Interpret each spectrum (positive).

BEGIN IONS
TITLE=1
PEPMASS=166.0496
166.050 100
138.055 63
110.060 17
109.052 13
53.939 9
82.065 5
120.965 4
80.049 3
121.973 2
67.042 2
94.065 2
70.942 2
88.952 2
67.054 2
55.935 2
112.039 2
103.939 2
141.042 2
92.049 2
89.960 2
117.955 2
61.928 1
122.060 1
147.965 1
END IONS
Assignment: C8H8NO3+; most likely C8H7NO3 as [M+H]+. No structure assigned. Observed at 88 s. Energy setting: 60.
Fragment ions: 80.049 = C5H6N+ (loss of C3H2O3); 82.065 = C5H8N+ (loss of C3O3); 109.052 = C6H7NO+•; 110.060 = C6H8NO+ (loss of C2O2); 138.055 = C7H8NO2+ (loss of CO); 166.050 = precursor

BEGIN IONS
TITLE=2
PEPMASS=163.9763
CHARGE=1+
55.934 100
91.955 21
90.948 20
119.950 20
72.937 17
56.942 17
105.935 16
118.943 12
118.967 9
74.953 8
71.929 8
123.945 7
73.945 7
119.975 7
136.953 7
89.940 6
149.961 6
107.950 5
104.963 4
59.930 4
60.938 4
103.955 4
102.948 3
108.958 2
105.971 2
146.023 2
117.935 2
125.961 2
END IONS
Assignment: Likely inorganic or metal-containing ion. Observed at 88 s. Energy setting: 60.

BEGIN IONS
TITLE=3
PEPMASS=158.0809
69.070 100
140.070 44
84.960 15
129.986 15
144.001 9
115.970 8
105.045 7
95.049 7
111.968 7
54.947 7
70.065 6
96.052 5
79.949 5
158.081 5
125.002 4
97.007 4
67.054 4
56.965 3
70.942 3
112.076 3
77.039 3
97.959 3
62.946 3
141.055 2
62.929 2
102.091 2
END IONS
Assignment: C7H12NO3+; most likely C7H11NO3 as [M+H]+. No structure assigned. Observed at 90 s. Energy setting: 60.
Fragment ions: 67.054 = C5H7+ (loss of C2H5NO3); 69.070 = C5H9+ (loss of C2H3NO3); 70.065 = C4H8N+ (loss of C3H4O3); 95.049 = C6H7O+ (loss of CH5NO2); 140.070 = C7H10NO2+ (loss of H2O); 158.081 = precursor

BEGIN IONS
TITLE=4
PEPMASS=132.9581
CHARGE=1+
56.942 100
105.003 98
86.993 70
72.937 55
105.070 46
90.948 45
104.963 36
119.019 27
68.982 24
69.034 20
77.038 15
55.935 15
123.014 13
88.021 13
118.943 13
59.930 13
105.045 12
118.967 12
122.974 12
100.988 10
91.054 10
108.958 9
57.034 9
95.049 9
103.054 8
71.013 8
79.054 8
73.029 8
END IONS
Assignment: Reads as iron adduct ion (FeC2H5O3+). Observed at 107 s. Energy setting: 60.

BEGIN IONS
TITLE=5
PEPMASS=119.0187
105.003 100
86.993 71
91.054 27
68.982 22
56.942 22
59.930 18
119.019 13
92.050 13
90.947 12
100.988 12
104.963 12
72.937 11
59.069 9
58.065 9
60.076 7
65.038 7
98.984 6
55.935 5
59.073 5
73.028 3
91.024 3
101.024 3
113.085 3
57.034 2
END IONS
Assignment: Reads as magnesium adduct ion (MgC2H7O4+). The spectrum may be mixed. Observed at 140 s. Energy setting: 60.

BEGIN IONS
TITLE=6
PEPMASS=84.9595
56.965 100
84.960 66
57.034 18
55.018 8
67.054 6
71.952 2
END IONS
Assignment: Likely inorganic or metal-containing ion. Observed at 161 s. Energy setting: 60.

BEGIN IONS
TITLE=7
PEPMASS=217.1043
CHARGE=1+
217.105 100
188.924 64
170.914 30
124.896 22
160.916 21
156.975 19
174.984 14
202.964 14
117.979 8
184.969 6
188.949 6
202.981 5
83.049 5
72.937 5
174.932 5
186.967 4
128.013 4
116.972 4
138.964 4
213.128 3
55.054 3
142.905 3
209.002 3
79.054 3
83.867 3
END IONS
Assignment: By mass alone: 55.054 C4H7+. Observed at 164 s. Energy setting: 60.

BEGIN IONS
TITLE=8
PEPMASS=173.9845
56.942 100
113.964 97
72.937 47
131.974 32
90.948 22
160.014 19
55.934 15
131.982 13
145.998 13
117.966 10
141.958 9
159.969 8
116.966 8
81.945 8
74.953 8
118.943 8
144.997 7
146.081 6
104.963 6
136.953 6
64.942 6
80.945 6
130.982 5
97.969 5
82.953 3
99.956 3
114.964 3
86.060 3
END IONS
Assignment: Likely inorganic or metal-containing ion. The spectrum may be mixed. Observed at 180 s. Energy setting: 60.

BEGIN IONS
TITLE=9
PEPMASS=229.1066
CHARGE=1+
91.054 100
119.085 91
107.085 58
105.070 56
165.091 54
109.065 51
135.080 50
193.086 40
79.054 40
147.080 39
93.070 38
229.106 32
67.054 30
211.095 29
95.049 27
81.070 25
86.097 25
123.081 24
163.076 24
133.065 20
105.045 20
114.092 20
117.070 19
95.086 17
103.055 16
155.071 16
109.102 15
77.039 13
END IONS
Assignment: Mass differences fit H2O to 211.095, 2 H2O to 193.086, CH2O2 + H2O to 165.091, C6H10O5 to 67.054. By mass alone: 135.080 C9H11O+, 119.085 C9H11+, 109.065 C7H9O+, 107.085 C8H11+, 105.070 C8H9+, 95.086 C7H11+, 95.049 C6H7O+, 93.070 C7H9+, 91.054 C7H7+, 86.097 C5H12N+, 81.070 C6H9+, 79.054 C6H7+, 77.039 C6H5+, 67.054 C5H7+. Possible markers: 91.054 (benzyl or tropylium), 86.097 (leucine or isoleucine immonium). Observed at 186 s. Energy setting: 60.

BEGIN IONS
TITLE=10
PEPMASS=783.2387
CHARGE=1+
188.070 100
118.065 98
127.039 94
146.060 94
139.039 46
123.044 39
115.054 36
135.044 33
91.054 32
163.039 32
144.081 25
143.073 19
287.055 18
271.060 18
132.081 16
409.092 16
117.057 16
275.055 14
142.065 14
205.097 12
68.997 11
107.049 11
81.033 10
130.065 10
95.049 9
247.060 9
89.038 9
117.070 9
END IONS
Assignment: By mass alone: 144.081 C10H10N+, 142.065 C10H8N+, 139.039 C7H7O3+, 132.081 C9H10N+, 130.065 C9H8N+, 127.039 C6H7O3+, 123.044 C7H7O2+, 118.065 C8H8N+, 117.070 C9H9+, 115.054 C9H7+, 107.049 C7H7O+, 95.049 C6H7O+, 91.054 C7H7+, 89.038 C7H5+, 81.033 C5H5O+. Possible markers: 91.054 (benzyl or tropylium). Observed at 188 s. Energy setting: 60.

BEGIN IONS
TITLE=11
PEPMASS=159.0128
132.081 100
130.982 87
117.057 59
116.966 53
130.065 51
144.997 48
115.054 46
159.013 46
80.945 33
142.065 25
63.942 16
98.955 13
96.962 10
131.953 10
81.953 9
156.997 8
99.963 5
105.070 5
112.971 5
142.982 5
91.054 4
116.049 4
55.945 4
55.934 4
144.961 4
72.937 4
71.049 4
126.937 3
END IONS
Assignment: Likely inorganic or metal-containing ion. This scan alone may not settle the call. The spectrum may be mixed. Observed at 189 s. Energy setting: 60.

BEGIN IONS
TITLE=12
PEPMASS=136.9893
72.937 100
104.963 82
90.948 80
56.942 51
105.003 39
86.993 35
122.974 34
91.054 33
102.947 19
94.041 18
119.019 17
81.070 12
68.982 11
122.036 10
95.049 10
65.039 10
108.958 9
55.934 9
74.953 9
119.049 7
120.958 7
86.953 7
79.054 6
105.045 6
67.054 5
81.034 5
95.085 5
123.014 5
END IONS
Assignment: Likely inorganic or metal-containing ion. The spectrum may be mixed. Observed at 195 s. Energy setting: 60.

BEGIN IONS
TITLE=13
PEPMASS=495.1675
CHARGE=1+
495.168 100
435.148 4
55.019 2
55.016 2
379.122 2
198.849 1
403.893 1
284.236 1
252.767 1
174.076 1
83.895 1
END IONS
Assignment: Mass differences fit C2H4O2 to 435.148. By mass alone: 174.076 C7H12NO4+. Observed at 204 s. Energy setting: 60.

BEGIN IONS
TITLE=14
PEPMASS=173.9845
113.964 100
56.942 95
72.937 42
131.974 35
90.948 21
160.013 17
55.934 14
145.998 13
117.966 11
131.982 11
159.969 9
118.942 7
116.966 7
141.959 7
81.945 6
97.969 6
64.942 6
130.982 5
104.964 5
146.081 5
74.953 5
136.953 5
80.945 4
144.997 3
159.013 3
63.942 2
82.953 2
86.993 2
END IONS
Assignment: Likely inorganic or metal-containing ion. Observed at 204 s. Energy setting: 60.

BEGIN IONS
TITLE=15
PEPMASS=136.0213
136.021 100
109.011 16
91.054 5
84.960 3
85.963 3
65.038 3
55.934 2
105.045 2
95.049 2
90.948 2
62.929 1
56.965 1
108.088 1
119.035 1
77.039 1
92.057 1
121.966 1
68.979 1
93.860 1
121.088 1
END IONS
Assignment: The ion is C7H6NS+. The spectrum may be mixed. Observed at 205 s. Energy setting: 60.

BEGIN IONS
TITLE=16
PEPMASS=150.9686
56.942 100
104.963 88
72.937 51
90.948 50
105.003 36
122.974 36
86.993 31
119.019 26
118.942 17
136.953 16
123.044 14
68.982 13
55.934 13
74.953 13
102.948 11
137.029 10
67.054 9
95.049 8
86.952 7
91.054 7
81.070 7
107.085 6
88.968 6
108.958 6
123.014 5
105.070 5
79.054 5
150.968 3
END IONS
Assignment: Mass differences fit CO to 122.974, CH2O2 to 104.963, C2H4O2 to 90.948. The spectrum may be mixed. Observed at 205 s. Energy setting: 60.

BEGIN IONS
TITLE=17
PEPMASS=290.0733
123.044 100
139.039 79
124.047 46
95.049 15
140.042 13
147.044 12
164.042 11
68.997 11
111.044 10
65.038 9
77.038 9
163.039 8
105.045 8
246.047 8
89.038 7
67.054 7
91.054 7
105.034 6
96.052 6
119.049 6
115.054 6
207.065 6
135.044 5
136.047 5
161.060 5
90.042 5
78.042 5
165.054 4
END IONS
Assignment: C15H13O6+; most likely C15H12O6 as [M+H]+. No structure assigned. What was isolated is the M+1 isotope of that ion. Observed at 209 s. Energy setting: 60.

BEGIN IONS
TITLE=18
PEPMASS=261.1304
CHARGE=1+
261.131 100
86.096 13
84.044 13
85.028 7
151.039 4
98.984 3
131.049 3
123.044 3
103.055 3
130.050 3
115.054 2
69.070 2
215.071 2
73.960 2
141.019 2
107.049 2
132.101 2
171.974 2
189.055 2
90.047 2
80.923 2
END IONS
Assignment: By mass alone: 115.054 C9H7+, 107.049 C7H7O+, 86.096 C5H12N+, 84.044 C4H6NO+, 69.070 C5H9+. Possible markers: 86.096 (leucine or isoleucine immonium), 84.044 (glutamate or glutamine fragment). Observed at 214 s. Energy setting: 60.

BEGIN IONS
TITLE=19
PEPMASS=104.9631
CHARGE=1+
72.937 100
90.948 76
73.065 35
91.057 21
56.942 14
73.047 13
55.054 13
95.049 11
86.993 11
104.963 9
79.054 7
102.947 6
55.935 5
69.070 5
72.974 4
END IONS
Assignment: Reads as iron adduct ion (FeCH5O2+). Observed at 215 s. Energy setting: 60.

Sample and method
Acquired on: Thermo Q Exactive Orbitrap
Study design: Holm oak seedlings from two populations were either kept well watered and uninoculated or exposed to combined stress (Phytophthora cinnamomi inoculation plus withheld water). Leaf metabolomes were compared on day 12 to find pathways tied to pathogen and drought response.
Run type: pooled QC
Method: positive mode
Sample metadata: chromatography: Reversed phase; ACQUITY UPLC BEH C18 (100 x 2.1mm,1.7um); material: Plant
Data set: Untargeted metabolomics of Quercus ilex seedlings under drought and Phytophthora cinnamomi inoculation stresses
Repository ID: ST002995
